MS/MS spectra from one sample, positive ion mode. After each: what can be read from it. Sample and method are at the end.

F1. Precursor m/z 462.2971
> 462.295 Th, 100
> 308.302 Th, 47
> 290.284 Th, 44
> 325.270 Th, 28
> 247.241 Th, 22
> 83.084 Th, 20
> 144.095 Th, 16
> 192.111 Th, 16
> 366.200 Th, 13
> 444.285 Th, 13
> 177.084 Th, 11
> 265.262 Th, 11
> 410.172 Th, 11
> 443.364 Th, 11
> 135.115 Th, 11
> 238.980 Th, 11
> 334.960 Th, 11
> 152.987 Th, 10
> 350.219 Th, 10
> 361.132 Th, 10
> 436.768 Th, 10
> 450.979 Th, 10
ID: Precursor loses H2O to 444.285. Fragments with one fitting formula: 83.084 C6H11+. Retention time: 259 s.

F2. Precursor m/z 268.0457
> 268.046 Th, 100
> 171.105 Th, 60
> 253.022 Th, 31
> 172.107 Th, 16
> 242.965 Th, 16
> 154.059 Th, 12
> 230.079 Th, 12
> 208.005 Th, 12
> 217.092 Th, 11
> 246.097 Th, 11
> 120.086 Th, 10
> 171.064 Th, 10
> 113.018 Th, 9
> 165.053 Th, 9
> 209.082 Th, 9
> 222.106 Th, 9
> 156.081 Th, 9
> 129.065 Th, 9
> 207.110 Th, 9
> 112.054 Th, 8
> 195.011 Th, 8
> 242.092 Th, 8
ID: Fragments with one fitting formula: 129.065 C5H9N2O2+. Retention time: 115 s.

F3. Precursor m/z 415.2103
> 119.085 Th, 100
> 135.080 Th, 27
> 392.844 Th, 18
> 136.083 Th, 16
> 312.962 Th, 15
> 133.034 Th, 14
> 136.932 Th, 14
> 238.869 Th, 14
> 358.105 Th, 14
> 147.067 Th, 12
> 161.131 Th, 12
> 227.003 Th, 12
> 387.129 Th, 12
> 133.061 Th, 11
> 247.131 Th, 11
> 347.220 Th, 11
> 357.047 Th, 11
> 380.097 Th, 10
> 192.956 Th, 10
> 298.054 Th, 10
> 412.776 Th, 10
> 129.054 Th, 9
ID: Ion formula C24H31O6+; adduct and structure open. Retention time: 249 s.

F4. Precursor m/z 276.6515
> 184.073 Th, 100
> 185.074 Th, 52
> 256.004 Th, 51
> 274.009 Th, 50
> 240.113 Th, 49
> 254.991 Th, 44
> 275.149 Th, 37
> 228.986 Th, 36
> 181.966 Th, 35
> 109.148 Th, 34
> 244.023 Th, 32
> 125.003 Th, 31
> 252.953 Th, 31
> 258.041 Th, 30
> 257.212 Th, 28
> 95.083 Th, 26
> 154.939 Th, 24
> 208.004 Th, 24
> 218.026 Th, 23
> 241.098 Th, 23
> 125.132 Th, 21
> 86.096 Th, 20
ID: No annotation. Retention time: 267 s.

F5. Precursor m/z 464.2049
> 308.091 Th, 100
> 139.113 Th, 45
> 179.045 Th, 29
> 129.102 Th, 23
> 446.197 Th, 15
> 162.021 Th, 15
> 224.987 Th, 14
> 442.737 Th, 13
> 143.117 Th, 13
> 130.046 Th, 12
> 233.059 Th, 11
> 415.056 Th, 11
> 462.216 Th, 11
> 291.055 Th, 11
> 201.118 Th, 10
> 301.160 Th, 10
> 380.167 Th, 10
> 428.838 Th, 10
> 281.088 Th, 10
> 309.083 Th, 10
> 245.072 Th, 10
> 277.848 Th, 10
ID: [M+H]+ of C19H33N3O8S; a weak lead is 4-hydroxynonenal glutathione, CCCCCC(O)C(CC=O)SCC(NC(=O)CCC(N)C(=O)O)C(=O)NCC(=O)O or something close to it. Estimated probability 0.58. Retention time: 128 s.
Peaks: 129.102 = C6H13N2O+; 143.117 = C7H15N2O+; 162.021 = C5H8NO3S+; 179.045 = C8H7N2O3+; 245.072 = C13H13N2OS+; 301.160 = C10H25N2O8+; 308.091 = C10H18N3O6S+; 380.167 = C19H26NO7+ (loss of H8N2OS)
Possible structures for C19H33N3O8S [M+H]+ (probability): GSHNA, CCCCCC1OC(O)CC1SCC(NC(=O)CCC(N)C(=O)O)C(=O)NCC(=O)O 21%; 4-hydroxynonenal glutathione, CCCCCC(O)C(CC=O)SCC(NC(=O)CCC(N)C(=O)O)C(=O)NCC(=O)O 16%; something else 63%

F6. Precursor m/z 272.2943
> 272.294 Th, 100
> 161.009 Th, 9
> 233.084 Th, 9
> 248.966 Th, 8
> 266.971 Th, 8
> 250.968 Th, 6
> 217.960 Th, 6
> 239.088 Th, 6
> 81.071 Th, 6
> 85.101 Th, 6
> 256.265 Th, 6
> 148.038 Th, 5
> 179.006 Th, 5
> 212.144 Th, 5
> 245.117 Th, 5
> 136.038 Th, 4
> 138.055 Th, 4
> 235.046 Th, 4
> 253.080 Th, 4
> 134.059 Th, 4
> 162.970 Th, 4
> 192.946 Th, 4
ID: Tentative composition C17H38NO+. May be an in-source fragment. Retention time: 233 s.

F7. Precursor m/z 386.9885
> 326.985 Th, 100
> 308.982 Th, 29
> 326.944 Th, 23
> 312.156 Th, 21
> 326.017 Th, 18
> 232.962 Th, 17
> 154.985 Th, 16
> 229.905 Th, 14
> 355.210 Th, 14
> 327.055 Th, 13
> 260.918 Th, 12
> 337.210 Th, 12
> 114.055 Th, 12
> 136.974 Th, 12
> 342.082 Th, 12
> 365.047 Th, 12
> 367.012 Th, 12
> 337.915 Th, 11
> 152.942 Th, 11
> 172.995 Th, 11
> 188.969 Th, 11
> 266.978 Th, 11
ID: Tentative composition C11H11Cl2F2N4O3S+. Estimated probability 0.86. Retention time: 183 s.
Peaks: 114.055 = C5H8NO2+; 152.942 = C3Cl2FN2+; 326.017 = C10H11ClF2N3O3S+ (loss of CClN); 326.985 = C9H7Cl2F2N4O3+ (loss of C2H4S)
Possible structures for C11H10Cl2F2N4O3S [M+H]+ (probability): Sulfentrazone, Cc1nn(-c2cc(NS(C)(=O)=O)c(Cl)cc2Cl)c(=O)n1C(F)F 35%; something else 65%

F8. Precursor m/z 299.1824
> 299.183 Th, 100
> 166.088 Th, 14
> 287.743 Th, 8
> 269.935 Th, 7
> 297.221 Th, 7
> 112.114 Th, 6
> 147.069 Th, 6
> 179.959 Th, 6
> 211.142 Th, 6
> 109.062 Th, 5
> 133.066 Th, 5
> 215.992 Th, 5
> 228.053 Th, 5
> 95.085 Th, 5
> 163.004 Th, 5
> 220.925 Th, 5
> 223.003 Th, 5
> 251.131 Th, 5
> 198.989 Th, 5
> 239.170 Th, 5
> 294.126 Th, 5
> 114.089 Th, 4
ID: Fragments with one fitting formula: 95.085 C7H11+. Retention time: 195 s.

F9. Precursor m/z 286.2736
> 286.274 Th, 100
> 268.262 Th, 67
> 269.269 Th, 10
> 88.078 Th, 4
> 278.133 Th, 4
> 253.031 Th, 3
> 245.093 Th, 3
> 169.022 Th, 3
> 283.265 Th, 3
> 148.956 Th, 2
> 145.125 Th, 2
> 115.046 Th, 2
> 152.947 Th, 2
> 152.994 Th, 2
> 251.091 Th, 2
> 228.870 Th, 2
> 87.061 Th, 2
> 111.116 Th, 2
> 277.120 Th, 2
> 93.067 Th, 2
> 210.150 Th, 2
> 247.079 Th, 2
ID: C17H36NO2+; most likely C17H35NO2 as [M+H]+. No structure assigned. Estimated probability 0.90. Retention time: 207 s.
Peaks: 268.262 = C17H34NO+ (loss of H2O); 286.274 = C17H36NO2+ precursor

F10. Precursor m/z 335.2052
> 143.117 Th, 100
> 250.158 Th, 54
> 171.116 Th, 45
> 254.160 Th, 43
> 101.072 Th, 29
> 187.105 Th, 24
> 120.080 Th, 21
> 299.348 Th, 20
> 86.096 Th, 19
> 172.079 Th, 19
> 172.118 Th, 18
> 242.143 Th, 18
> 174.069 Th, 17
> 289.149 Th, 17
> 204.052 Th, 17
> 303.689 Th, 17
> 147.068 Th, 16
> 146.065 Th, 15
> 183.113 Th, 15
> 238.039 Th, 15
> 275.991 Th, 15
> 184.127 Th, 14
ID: Fragments with one fitting formula: 171.116 C13H15+, 120.080 C8H10N+, 86.096 C5H12N+. Possible markers: 120.080 (phenylalanine immonium), 86.096 (leucine or isoleucine immonium). Retention time: 115 s.

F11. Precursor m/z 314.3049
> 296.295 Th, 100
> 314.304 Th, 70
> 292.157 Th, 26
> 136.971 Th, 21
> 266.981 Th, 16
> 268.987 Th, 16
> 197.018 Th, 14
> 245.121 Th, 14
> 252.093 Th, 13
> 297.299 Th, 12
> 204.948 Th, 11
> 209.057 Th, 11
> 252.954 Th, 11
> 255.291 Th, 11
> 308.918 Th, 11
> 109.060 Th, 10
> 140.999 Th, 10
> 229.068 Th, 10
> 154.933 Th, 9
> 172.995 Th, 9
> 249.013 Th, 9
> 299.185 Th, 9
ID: Ion formula C19H40NO2+; adduct and structure open. Some main peaks are unassigned, so the spectrum may be mixed. Retention time: 252 s.

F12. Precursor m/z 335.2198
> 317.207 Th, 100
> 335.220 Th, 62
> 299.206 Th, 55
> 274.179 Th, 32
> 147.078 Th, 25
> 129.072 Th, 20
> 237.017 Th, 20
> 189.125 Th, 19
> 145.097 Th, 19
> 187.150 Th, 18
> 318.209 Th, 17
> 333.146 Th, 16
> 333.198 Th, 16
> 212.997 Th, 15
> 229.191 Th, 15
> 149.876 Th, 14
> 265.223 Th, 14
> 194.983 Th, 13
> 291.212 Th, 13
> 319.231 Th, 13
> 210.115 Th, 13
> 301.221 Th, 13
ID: Ion formula C20H31O4+; adduct and structure open. A better scan would help confirm this. Some main peaks are unassigned, so the spectrum may be mixed. Retention time: 175 s.

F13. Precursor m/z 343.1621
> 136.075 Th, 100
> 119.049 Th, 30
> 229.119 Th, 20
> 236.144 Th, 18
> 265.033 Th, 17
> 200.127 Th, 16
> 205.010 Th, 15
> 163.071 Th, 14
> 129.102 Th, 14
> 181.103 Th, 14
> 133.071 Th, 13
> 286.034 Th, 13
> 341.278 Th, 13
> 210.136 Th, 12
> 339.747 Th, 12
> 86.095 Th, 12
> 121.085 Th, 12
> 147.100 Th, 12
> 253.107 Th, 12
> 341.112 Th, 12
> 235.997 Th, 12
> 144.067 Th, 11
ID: Tentative composition C17H24N2NaO4+. Estimated probability 0.50. Retention time: 111 s.
Peaks: 86.095 = C5H12N+; 119.049 = C8H7O+; 121.085 = C5H13O3+; 129.102 = C6H13N2O+; 136.075 = C8H10NO+; 144.067 = C9H8N2+•; 147.100 = C7H15O3+; 163.071 = C5H11N2O4+; 200.127 = C10H18NO3+; 210.136 = C11H18N2O2+•; 229.119 = C13H18NaO2+; 253.107 = C14H16NNaO2+•

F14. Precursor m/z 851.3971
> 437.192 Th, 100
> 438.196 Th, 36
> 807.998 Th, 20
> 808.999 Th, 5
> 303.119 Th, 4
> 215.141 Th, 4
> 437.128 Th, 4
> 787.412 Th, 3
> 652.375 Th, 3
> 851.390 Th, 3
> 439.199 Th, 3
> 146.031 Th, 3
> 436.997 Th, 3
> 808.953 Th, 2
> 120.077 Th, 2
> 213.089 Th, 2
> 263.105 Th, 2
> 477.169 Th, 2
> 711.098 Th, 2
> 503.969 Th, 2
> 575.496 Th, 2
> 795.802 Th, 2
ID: Tentative composition C48H60NaO12+. Estimated probability 0.79. Retention time: 230 s.
Peaks: 303.119 = C15H20NaO5+; 437.192 = C24H30NaO6+; 851.390 = C48H60NaO12+ precursor

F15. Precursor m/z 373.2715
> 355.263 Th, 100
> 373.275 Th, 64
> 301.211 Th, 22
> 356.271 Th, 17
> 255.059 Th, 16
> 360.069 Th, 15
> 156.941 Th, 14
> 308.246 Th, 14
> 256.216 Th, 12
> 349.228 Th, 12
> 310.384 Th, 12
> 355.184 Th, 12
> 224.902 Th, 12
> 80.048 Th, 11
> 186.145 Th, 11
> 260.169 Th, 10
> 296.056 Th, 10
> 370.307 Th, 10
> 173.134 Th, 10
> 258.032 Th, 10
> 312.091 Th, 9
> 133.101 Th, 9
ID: Fragments with one fitting formula: 133.101 C10H13+. Tentative formulas, best first: C24H37O3+ (score 0.35, explains 18%). Retention time: 186 s.

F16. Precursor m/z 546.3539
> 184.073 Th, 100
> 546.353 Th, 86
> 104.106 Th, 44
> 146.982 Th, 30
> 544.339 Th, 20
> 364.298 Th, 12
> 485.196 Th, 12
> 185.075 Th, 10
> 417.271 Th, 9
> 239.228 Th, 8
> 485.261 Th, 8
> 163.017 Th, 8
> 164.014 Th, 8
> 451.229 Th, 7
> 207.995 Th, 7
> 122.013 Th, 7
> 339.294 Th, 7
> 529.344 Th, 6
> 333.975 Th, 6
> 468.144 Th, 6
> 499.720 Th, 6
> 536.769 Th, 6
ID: C28H53NO7P+; most likely C28H52NO7P as [M+H]+. No structure assigned. Estimated probability 0.80. Retention time: 272 s.
Peaks: 104.106 = C5H14NO+; 184.073 = C5H15NO4P+; 364.298 = C26H38N+; 546.353 = C28H53NO7P+ precursor

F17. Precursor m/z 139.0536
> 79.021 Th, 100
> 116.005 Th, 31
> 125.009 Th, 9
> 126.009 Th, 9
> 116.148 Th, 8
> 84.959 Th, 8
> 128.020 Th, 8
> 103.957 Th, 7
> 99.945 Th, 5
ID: C3H11N2O2S+; most likely C3H10N2O2S as [M+H]+. No structure assigned. A better scan would help confirm this. Estimated probability 0.73. Retention time: 186 s.
Peaks: 79.021 = C2H7OS+ (loss of CH4N2O)

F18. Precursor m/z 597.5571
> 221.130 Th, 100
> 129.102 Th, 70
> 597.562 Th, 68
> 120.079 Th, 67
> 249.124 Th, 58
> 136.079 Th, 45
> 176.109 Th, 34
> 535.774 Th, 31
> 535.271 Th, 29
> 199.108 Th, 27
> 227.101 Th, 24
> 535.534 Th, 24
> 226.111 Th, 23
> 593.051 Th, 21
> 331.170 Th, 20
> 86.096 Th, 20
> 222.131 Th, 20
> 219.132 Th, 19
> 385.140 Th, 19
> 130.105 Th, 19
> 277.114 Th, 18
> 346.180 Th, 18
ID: Fragments with one fitting formula: 129.102 C6H13N2O+, 86.096 C5H12N+. Possible markers: 86.096 (leucine or isoleucine immonium). Retention time: 138 s.

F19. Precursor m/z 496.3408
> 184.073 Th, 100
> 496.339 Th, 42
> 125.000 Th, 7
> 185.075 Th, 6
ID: Tentative composition C24H51NO7P+. Class: Glycerophospholipids. Estimated probability 0.87. Retention time: 254 s.
Peaks: 125.000 = C2H6O4P+; 184.073 = C5H15NO4P+; 496.339 = C24H51NO7P+ precursor

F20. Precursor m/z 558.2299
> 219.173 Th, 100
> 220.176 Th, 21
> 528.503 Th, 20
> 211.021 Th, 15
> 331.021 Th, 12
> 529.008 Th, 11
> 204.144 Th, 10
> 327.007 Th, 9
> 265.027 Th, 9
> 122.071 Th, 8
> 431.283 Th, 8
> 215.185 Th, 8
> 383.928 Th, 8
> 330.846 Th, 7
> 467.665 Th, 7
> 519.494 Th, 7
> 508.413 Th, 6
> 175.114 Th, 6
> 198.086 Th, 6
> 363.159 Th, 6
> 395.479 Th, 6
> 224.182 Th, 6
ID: C25H40N3O7S2+; most likely C25H39N3O7S2 as [M+H]+. No structure assigned. Class: Carboxylic acids and derivatives. A better scan would help confirm this. Estimated probability 0.86. Retention time: 175 s.
Peaks: 122.071 = C6H8N3+; 175.114 = C9H19OS+; 211.021 = C13H7OS+; 219.173 = C15H23O+
Possible structures for C25H39N3O7S2 [M+H]+ (probability): CC(C)(C)c1cc(CSSCC(NC(=O)CCC(N)C(=O)O)C(=O)NCC(=O)O)cc(C(C)(C)C)c1O (in silico) 16%; something else 84%

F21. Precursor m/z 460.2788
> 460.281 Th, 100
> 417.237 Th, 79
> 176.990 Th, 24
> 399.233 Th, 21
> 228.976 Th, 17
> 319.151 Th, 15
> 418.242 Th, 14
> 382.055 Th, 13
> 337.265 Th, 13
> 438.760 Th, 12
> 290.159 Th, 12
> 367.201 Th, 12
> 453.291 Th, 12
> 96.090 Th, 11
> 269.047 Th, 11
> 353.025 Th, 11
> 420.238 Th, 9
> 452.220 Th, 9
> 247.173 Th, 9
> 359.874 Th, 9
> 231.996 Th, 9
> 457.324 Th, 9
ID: Likely the lipid LPE O-16:1 (C21H44NO6P, [M+Na]+). Retention time: 279 s.

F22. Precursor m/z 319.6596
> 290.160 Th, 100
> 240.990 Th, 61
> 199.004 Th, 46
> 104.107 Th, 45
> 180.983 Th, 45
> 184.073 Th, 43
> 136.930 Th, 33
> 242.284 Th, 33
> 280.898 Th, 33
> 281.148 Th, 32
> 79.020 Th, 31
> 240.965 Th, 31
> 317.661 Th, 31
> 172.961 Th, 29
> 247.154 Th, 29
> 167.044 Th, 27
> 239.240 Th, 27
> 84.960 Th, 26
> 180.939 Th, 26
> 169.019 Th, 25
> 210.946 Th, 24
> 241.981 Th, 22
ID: Fragments with one fitting formula: 104.107 C5H14NO+. Possible markers: 104.107 (choline). Retention time: 283 s.

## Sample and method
Organism or sample type: Mus musculus
Acquired on: maXis
Study: CalTech murine model autism study
Repository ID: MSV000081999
